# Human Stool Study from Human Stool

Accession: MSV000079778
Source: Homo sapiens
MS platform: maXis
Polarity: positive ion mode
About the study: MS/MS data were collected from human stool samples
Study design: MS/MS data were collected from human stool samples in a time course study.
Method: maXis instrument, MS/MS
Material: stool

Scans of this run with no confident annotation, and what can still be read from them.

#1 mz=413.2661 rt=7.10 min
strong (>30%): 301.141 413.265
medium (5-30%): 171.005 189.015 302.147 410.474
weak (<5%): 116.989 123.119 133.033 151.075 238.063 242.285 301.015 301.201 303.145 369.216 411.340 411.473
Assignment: [M+Na]+ of C24H38O4; a weak lead is Dioctyl Phthalate, CCCCCCCCOC(=O)c1ccccc1C(=O)OCCCCCCCC or something close to it. (p = 0.55).
Peak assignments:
413.265 C24H38NaO4+ (precursor)
301.141 C16H22NaO4+
189.015 C8H6NaO4+
Candidates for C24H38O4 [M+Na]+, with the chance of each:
Dioctyl Phthalate, CCCCCCCCOC(=O)c1ccccc1C(=O)OCCCCCCCC: 34%
Diisooctyl phthalate, CC(C)CCCCCOC(=O)c1ccccc1C(=O)OCCCCCC(C)C: 24%
CCCCCCC(C)OC(=O)c1ccccc1C(=O)OC(C)CCCCCC: 4%
none of these: 38%

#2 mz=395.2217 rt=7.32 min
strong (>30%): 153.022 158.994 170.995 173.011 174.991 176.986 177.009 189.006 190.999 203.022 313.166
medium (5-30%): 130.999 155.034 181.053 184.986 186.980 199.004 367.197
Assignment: Reads as metal adduct ion. A better scan would help confirm this. (p = 0.61)

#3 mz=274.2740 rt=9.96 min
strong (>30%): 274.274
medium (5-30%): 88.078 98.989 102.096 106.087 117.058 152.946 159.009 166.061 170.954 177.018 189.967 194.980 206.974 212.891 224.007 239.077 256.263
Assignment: Ion formula probably C16H36NO2+.

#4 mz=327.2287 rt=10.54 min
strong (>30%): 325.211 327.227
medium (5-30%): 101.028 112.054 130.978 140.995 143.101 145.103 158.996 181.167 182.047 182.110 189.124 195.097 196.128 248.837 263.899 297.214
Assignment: Ion formula probably C20H32NaO2+. This ion alone may not settle the call.

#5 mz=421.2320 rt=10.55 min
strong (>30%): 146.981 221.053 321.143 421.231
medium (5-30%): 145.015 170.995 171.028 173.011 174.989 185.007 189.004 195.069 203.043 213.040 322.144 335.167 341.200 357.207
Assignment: Tentatively Tri(butoxyethyl)phosphate, CCCCOCCOP(=O)(OCCOCCCC)OCCOCCCC (C18H39O7P, [M+Na]+). Class: Organic phosphoric acids and derivatives. (p = 0.61).
Peak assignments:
421.231 C18H39NaO7P+ (precursor)
357.207 C15H34O7P+
321.143 C12H27NaO6P+
203.043 C6H13NaO4P+
146.981 C2H5NaO4P+
Candidates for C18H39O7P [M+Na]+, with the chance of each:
Tri(butoxyethyl)phosphate, CCCCOCCOP(=O)(OCCOCCCC)OCCOCCCC: 65%
none of these: 35%

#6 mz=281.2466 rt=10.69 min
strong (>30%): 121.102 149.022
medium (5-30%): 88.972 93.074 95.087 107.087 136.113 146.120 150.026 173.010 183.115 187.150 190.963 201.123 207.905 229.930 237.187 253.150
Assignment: Ion formula probably C18H33O2+. Some main peaks are unassigned, so the spectrum may be mixed.

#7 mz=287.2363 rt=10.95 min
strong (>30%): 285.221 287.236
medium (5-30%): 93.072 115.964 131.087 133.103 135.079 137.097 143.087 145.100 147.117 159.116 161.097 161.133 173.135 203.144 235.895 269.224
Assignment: Ion formula C20H31O+; adduct and structure open. (p = 0.99).
Peak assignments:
287.236 C20H31O+ (precursor)
269.224 C20H29+
203.144 C14H19O+
161.133 C12H17+
161.097 C11H13O+
159.116 C12H15+
147.117 C11H15+
145.100 C11H13+
143.087 C11H11+
137.097 C9H13O+
135.079 C9H11O+
131.087 C10H11+

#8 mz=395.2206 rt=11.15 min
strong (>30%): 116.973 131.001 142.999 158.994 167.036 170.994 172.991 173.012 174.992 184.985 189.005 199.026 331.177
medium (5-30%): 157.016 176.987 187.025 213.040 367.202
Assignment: Reads as metal adduct ion. A better scan would help confirm this. (p = 0.53)
